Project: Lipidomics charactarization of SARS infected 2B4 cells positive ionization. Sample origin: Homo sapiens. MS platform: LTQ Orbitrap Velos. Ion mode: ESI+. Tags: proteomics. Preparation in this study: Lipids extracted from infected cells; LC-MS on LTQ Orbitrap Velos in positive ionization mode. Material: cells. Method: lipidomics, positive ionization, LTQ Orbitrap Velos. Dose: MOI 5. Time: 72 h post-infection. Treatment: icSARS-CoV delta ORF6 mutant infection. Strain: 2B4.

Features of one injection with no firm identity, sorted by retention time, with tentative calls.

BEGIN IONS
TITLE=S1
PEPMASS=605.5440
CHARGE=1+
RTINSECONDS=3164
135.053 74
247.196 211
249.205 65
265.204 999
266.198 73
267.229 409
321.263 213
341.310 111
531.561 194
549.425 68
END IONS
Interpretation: Ion formula C39H73O4+; adduct and structure open. A better scan would help confirm this.

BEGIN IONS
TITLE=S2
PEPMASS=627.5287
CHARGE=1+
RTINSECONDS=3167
203.149 35
269.201 96
293.209 95 C18H29O3+
311.226 283
341.318 999 C25H41+
343.254 24
385.271 96 C25H37O3+
387.290 50
609.541 213
610.247 22
END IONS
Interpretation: Likely formula C41H72O5 ([M+H-H2O]+, ion C41H71O4+). Likely class: Glycerolipids. A better scan would help confirm this. (p = 0.88)

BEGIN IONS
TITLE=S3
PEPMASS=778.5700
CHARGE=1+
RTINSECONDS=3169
93.069 83 C7H9+
95.085 98 C7H11+
119.085 70 C9H11+
121.100 75 C9H13+
184.072 787 C5H15NO4P+
185.075 197
186.076 177
294.313 153 C20H40N+
387.285 999 C25H39O3+
392.288 297 C20H43NO4P+
END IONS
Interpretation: Ion formula probably C45H81NO7P+. Likely class: Glycerophospholipids. A better scan would help confirm this. (p = 0.85)

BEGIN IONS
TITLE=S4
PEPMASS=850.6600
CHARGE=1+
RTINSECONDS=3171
184.014 999 C7H7NO3P+
185.002 97
551.548 42
577.562 82
651.572 48
709.653 67
END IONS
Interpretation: Tentatively the lipid PC 42:3 (C50H94NO8P, [M+H-H2O]+). A better scan would help confirm this. (p = 0.67)

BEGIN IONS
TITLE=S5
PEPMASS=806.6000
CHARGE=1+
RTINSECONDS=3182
95.085 47 C7H11+
119.085 46 C9H11+
121.100 43 C9H13+
184.072 999 C5H15NO4P+
348.359 51 C24H46N+
361.270 161 C23H37O3+
386.273 44
392.289 60 C20H43NO4P+
415.317 214 C27H43O3+
446.335 99 C24H49NO4P+
END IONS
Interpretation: Ion formula probably C47H85NO7P+. (p = 0.69)

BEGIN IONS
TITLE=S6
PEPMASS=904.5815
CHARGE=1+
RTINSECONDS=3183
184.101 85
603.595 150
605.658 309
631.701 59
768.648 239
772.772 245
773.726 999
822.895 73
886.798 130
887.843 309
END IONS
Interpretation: Ion formula probably C47H87NO13P+. A better scan would help confirm this. Some main peaks are unassigned, so the spectrum may be mixed.

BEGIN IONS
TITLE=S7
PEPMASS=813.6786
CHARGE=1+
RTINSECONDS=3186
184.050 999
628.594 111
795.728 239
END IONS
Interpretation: Ion formula probably C47H94N2O6P+. A better scan would help confirm this. (p = 0.69)

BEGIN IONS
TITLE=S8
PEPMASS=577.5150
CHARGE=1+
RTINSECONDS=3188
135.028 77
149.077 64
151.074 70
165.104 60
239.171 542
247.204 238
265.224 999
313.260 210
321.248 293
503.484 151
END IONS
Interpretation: Ion formula probably C37H69O4+. A better scan would help confirm this.

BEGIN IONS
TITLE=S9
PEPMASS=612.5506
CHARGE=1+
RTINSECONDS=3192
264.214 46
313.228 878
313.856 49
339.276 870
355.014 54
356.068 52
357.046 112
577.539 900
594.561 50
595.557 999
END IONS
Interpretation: Ion formula probably C37H74NO5+.

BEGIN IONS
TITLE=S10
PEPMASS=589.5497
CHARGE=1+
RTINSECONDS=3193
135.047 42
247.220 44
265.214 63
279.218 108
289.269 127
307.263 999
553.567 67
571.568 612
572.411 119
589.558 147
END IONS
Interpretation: Ion formula C39H73O3+; adduct and structure open. A better scan would help confirm this.

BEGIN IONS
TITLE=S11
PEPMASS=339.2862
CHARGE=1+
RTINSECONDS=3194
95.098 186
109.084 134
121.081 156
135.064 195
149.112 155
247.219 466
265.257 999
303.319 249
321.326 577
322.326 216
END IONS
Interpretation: Ion formula C21H39O3+; adduct and structure open. A better scan would help confirm this. Some main peaks are unassigned, so the spectrum may be mixed.

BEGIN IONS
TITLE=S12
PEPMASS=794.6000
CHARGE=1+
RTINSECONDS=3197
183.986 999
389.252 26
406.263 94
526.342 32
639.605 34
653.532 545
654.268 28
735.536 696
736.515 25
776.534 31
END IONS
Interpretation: Ion formula probably C46H85NO7P+. A better scan would help confirm this.

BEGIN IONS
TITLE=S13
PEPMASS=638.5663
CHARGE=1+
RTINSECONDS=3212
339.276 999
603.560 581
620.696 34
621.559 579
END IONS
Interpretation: Ion formula probably C39H76NO5+. A better scan would help confirm this.

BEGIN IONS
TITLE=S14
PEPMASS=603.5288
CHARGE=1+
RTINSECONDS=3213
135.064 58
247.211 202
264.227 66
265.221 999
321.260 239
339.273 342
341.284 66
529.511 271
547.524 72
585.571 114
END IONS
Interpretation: Ion formula probably C39H71O4+. A better scan would help confirm this.

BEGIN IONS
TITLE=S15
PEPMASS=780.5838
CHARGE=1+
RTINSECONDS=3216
361.288 213
389.322 71
392.322 192
420.357 999 C23H51NO3P+
639.647 74
762.663 149
END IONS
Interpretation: Ion formula C45H83NO7P+; adduct and structure open. A better scan would help confirm this. (p = 0.98)

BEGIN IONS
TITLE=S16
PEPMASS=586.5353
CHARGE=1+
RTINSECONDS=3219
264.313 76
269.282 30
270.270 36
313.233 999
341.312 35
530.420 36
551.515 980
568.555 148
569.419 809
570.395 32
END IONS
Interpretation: Ion formula probably C35H72NO5+. A better scan would help confirm this. Some main peaks are unassigned, so the spectrum may be mixed.

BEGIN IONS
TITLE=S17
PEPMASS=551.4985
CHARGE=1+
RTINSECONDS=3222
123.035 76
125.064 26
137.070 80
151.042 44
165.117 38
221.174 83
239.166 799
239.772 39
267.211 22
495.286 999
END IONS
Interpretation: Ion formula C35H67O4+; adduct and structure open. A better scan would help confirm this.

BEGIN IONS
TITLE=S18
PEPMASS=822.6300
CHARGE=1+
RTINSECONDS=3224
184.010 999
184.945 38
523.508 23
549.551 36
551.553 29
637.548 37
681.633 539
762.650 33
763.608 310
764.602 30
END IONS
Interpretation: Ion formula C48H89NO7P+; adduct and structure open. A better scan would help confirm this.

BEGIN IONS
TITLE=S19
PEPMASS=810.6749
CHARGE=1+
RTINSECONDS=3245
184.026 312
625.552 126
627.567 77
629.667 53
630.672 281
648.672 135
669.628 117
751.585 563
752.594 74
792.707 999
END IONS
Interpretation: Ion formula probably C48H92NO8+. A better scan would help confirm this. Some main peaks are unassigned, so the spectrum may be mixed.

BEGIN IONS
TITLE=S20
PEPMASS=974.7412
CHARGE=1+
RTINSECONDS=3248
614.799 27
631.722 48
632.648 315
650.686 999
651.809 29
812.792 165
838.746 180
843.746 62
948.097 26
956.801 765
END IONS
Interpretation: Ion formula probably C54H104NO13+. A better scan would help confirm this.

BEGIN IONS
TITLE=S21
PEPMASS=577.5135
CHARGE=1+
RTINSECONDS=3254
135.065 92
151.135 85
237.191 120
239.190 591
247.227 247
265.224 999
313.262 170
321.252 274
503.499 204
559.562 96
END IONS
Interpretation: Ion formula probably C37H69O4+. A better scan would help confirm this.

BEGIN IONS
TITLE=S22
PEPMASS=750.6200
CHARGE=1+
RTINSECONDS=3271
184.035 999 C8H8O5+•
185.019 299
186.029 109 C11H6O3+•
364.258 428 C22H36O4+•
387.296 195
390.282 238 C20H40NO6+
392.294 95
609.566 73
626.633 194 C44H82O+•
732.581 144 C45H80O7+•
END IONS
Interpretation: Ion formula probably C45H84NO7+. A better scan would help confirm this. (p = 0.57)

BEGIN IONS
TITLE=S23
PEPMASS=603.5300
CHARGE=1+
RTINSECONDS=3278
95.085 720 C7H11+
97.101 338 C7H13+
109.100 497 C8H13+
121.100 406 C9H13+
123.116 242 C9H15+
135.116 380 C10H15+
149.131 199 C11H17+
264.267 231
265.251 320 C18H33O+
603.530 999 C39H71O4+ precursor
END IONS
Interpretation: Likely formula C39H72O5 ([M+H-H2O]+, ion C39H71O4+). Likely class: Glycerolipids. (p = 0.87)

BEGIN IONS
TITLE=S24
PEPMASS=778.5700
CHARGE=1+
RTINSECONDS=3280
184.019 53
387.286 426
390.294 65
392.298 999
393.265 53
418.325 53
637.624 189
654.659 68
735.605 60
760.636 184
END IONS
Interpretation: Ion formula C45H81NO7P+; adduct and structure open.

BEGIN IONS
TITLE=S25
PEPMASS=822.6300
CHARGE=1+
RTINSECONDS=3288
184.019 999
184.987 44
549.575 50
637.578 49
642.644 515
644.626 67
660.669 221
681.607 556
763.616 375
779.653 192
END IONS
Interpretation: Ion formula probably C48H89NO7P+. A better scan would help confirm this.

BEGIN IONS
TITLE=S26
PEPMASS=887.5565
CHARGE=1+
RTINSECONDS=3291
282.985 465
341.323 37
343.358 25
605.653 198
627.587 999 C39H79O5+
628.590 35
645.612 24
828.702 22
869.465 38
END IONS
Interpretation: Ion formula probably C45H85NaO13P+. A better scan would help confirm this. (p = 0.73)

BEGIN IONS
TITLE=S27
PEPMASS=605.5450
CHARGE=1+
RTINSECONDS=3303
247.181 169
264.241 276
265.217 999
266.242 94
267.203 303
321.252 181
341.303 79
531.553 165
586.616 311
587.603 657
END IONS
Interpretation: Ion formula probably C39H73O4+.

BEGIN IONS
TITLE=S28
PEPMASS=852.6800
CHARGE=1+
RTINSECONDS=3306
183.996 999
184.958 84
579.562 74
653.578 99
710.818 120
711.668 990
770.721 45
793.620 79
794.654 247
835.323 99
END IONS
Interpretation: Ion formula probably C50H95NO7P+. A better scan would help confirm this.

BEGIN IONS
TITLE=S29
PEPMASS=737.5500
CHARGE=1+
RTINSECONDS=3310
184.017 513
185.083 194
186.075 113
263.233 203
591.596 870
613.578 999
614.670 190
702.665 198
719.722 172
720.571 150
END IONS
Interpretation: Ion formula probably C42H78N2O6P+. A better scan would help confirm this.

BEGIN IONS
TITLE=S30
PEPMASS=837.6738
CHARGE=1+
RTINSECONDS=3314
146.980 257 C2H5NaO4P+
184.072 457
185.075 53
632.629 76
653.594 28
654.610 999 C42H81NNaO2+ (loss of C5H14NO4P)
778.601 298 C44H86NNaO6P+ (loss of C3H9N)
837.670 37 C47H95N2NaO6P+ precursor
END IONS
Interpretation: Likely the lipid SM 42:1;O2 (C47H95N2O6P, [M+Na]+). (p = 0.81)
